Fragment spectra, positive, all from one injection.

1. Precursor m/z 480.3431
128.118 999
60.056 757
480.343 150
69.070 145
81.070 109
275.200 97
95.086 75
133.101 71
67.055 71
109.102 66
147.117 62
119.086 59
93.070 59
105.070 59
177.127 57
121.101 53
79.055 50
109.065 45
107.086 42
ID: Small ions: 147.117 C11H15+, 128.118 C6H14N3+, 119.086 C9H11+, 109.102 C8H13+, 105.070 C8H9+, 95.086 C7H11+, 93.070 C7H9+, 81.070 C6H9+, 79.055 C6H7+, 69.070 C5H9+, 67.055 C5H7+. Elutes at 4.2 min.

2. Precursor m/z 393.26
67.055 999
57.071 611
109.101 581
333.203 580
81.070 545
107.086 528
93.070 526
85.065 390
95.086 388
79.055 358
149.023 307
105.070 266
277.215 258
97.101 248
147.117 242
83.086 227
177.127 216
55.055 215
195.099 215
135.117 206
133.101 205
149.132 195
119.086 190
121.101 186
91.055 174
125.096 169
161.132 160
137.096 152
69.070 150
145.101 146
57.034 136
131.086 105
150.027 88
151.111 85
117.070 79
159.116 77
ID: Small ions: 161.132 C12H17+, 159.116 C12H15+, 149.132 C11H17+, 147.117 C11H15+, 145.101 C11H13+, 131.086 C10H11+, 119.086 C9H11+, 117.070 C9H9+, 109.101 C8H13+, 107.086 C8H11+, 105.070 C8H9+, 97.101 C7H13+, 95.086 C7H11+, 93.070 C7H9+, 91.055 C7H7+, 85.065 C5H9O+, 83.086 C6H11+, 81.070 C6H9+, 79.055 C6H7+, 69.070 C5H9+, 67.055 C5H7+, 57.071 C4H9+, 57.034 C3H5O+, 55.055 C4H7+. Elutes at 4.5 min.

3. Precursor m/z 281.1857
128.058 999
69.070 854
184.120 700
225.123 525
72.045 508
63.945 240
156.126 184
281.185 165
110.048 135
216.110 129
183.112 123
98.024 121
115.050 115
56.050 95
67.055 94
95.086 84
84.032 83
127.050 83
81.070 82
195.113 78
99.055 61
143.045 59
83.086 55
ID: Small ions: 143.045 C5H7N2O3+, 127.050 C5H7N2O2+, 115.050 C4H7N2O2+, 99.055 C4H7N2O+, 98.024 C4H4NO2+, 95.086 C7H11+, 83.086 C6H11+, 81.070 C6H9+, 72.045 C3H6NO+, 69.070 C5H9+, 67.055 C5H7+, 56.050 C3H6N+. Elutes at 4.5 min.

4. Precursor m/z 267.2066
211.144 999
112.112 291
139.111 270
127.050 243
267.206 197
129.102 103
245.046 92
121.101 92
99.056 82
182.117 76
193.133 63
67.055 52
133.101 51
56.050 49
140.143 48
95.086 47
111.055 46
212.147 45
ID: Small ions: 127.050 C5H7N2O2+, 112.112 C7H14N+, 99.056 C4H7N2O+, 67.055 C5H7+. Elutes at 4.5 min.

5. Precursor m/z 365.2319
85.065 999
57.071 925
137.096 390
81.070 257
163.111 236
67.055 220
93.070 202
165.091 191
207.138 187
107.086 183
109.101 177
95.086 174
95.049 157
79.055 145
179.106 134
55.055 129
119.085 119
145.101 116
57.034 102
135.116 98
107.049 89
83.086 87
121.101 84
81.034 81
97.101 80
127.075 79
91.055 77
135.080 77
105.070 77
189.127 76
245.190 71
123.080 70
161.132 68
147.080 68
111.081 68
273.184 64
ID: Small ions: 145.101 C11H13+, 119.085 C9H11+, 111.081 C7H11O+, 109.101 C8H13+, 107.086 C8H11+, 107.049 C7H7O+, 105.070 C8H9+, 97.101 C7H13+, 95.086 C7H11+, 95.049 C6H7O+, 93.070 C7H9+, 91.055 C7H7+, 85.065 C5H9O+, 83.086 C6H11+, 81.070 C6H9+, 81.034 C5H5O+, 79.055 C6H7+, 67.055 C5H7+, 57.071 C4H9+, 57.034 C3H5O+, 55.055 C4H7+. Elutes at 4.5 min.

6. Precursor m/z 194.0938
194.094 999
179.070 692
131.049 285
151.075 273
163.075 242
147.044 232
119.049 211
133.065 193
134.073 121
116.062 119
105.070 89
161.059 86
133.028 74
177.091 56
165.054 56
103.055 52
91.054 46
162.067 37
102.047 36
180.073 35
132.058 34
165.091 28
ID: Reads as calcium adduct ion (CaC5H18N2O3+). (p = 0.54). Elutes at 4.5 min.

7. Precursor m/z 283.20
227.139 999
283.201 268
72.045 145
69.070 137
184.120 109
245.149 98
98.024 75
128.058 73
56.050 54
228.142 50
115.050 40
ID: Small ions: 98.024 C4H4NO2+, 72.045 C3H6NO+, 69.070 C5H9+, 56.050 C3H6N+. Elutes at 4.6 min.

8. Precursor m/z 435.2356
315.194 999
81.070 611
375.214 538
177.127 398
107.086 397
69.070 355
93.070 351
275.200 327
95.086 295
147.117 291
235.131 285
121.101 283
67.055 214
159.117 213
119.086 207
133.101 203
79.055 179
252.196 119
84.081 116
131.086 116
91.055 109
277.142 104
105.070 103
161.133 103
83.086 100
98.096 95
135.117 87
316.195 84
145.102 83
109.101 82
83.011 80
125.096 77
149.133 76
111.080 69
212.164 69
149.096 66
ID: Small ions: 161.133 C12H17+, 159.117 C12H15+, 149.133 C11H17+, 147.117 C11H15+, 145.102 C11H13+, 131.086 C10H11+, 125.096 C8H13O+, 119.086 C9H11+, 109.101 C8H13+, 107.086 C8H11+, 105.070 C8H9+, 98.096 C6H12N+, 95.086 C7H11+, 93.070 C7H9+, 91.055 C7H7+, 84.081 C5H10N+, 83.086 C6H11+, 81.070 C6H9+, 79.055 C6H7+, 69.070 C5H9+, 67.055 C5H7+. Elutes at 4.7 min.

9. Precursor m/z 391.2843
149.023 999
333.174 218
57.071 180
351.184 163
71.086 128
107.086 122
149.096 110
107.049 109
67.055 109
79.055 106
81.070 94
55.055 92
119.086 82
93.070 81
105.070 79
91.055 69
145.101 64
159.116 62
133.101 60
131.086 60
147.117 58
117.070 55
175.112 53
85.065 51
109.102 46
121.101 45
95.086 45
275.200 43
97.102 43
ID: Small ions: 147.117 C11H15+, 145.101 C11H13+, 131.086 C10H11+, 119.086 C9H11+, 117.070 C9H9+, 107.086 C8H11+, 107.049 C7H7O+, 105.070 C8H9+, 93.070 C7H9+, 91.055 C7H7+, 85.065 C5H9O+, 81.070 C6H9+, 79.055 C6H7+, 71.086 C5H11+, 67.055 C5H7+, 57.071 C4H9+, 55.055 C4H7+. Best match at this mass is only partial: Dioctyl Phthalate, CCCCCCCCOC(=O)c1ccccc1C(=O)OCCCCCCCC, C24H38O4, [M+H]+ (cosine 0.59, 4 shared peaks). Elutes at 4.7 min.

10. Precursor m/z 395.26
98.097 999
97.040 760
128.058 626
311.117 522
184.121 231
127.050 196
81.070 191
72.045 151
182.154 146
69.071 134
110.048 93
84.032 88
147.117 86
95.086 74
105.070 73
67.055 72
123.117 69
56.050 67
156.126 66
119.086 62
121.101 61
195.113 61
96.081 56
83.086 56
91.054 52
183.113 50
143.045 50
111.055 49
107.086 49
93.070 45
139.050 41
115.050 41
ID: Small ions: 147.117 C11H15+, 127.050 C5H7N2O2+, 123.117 C9H15+, 119.086 C9H11+, 105.070 C8H9+, 98.097 C6H12N+, 97.040 C4H5N2O+, 96.081 C6H10N+, 95.086 C7H11+, 91.054 C7H7+, 83.086 C6H11+, 81.070 C6H9+, 72.045 C3H6NO+, 69.071 C5H9+, 67.055 C5H7+, 56.050 C3H6N+. Elutes at 4.8 min.

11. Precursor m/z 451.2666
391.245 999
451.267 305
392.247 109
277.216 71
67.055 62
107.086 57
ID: Small ions: 107.086 C8H11+, 67.055 C5H7+. Elutes at 4.8 min.

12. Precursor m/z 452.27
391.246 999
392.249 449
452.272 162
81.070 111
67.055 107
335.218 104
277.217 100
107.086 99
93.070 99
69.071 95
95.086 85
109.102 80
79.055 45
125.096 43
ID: Small ions: 109.102 C8H13+, 107.086 C8H11+, 95.086 C7H11+, 93.070 C7H9+, 81.070 C6H9+, 69.071 C5H9+, 67.055 C5H7+. Elutes at 4.8 min.

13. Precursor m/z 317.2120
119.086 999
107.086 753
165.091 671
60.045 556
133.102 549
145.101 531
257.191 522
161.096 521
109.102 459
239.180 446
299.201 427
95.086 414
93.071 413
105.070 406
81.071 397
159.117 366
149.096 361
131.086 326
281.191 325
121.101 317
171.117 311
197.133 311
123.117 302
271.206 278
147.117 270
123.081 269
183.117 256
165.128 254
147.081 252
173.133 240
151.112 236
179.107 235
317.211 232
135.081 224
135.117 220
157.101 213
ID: Small ions: 173.133 C13H17+, 171.117 C13H15+, 165.128 C11H17O+, 159.117 C12H15+, 157.101 C12H13+, 149.096 C10H13O+, 147.117 C11H15+, 145.101 C11H13+, 135.081 C9H11O+, 131.086 C10H11+, 123.117 C9H15+, 123.081 C8H11O+, 119.086 C9H11+, 109.102 C8H13+, 107.086 C8H11+, 105.070 C8H9+, 95.086 C7H11+, 93.071 C7H9+, 81.071 C6H9+, 60.045 C2H6NO+. Elutes at 4.9 min.

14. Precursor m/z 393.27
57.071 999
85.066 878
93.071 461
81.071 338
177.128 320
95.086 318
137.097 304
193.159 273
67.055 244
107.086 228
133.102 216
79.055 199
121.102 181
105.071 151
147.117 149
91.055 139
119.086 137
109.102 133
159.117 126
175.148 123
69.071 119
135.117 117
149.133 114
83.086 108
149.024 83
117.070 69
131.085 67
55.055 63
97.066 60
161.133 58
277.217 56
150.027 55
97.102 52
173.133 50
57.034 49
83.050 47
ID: Small ions: 173.133 C13H17+, 161.133 C12H17+, 159.117 C12H15+, 149.133 C11H17+, 147.117 C11H15+, 137.097 C9H13O+, 131.085 C10H11+, 119.086 C9H11+, 117.070 C9H9+, 109.102 C8H13+, 107.086 C8H11+, 105.071 C8H9+, 97.102 C7H13+, 97.066 C6H9O+, 95.086 C7H11+, 93.071 C7H9+, 91.055 C7H7+, 85.066 C5H9O+, 83.086 C6H11+, 81.071 C6H9+, 79.055 C6H7+, 69.071 C5H9+, 67.055 C5H7+, 57.071 C4H9+, 55.055 C4H7+. Elutes at 4.9 min.

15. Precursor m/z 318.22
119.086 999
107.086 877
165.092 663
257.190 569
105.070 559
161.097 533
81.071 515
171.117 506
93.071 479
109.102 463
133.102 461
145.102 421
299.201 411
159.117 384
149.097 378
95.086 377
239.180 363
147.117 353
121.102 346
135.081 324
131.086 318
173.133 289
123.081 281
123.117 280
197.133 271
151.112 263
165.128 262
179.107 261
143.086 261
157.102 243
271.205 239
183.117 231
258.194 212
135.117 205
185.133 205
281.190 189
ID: Small ions: 173.133 C13H17+, 171.117 C13H15+, 165.128 C11H17O+, 159.117 C12H15+, 157.102 C12H13+, 151.112 C10H15O+, 149.097 C10H13O+, 147.117 C11H15+, 145.102 C11H13+, 143.086 C11H11+, 135.081 C9H11O+, 131.086 C10H11+, 123.117 C9H15+, 123.081 C8H11O+, 119.086 C9H11+, 109.102 C8H13+, 107.086 C8H11+, 105.070 C8H9+, 95.086 C7H11+, 93.071 C7H9+, 81.071 C6H9+. Elutes at 4.9 min.

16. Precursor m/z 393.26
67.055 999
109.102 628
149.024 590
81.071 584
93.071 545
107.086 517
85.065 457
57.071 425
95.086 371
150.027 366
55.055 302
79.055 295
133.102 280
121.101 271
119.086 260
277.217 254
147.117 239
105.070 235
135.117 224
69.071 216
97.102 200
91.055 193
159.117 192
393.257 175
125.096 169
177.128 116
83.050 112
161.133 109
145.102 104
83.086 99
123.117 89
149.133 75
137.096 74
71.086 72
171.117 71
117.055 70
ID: Small ions: 171.117 C13H15+, 161.133 C12H17+, 159.117 C12H15+, 149.133 C11H17+, 147.117 C11H15+, 145.102 C11H13+, 137.096 C9H13O+, 123.117 C9H15+, 119.086 C9H11+, 117.055 C5H9O3+, 109.102 C8H13+, 107.086 C8H11+, 105.070 C8H9+, 97.102 C7H13+, 95.086 C7H11+, 93.071 C7H9+, 91.055 C7H7+, 85.065 C5H9O+, 83.086 C6H11+, 83.050 C5H7O+, 81.071 C6H9+, 79.055 C6H7+, 71.086 C5H11+, 69.071 C5H9+, 67.055 C5H7+, 57.071 C4H9+, 55.055 C4H7+. Elutes at 5.0 min.

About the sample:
Sample origin: Euphorbiaceae
MS platform: Q-Exactive Plus
Preparation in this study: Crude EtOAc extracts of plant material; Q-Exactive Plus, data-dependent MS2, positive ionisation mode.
Setting: New Caledonia
Material: plant crude extract
Extract: ethyl acetate
Method: Q-Exactive Plus, ddMS2, positive mode
Data set: New Caledonian Euphorbiaceae part1
Tags: euphorbiaceae, new-caledonia
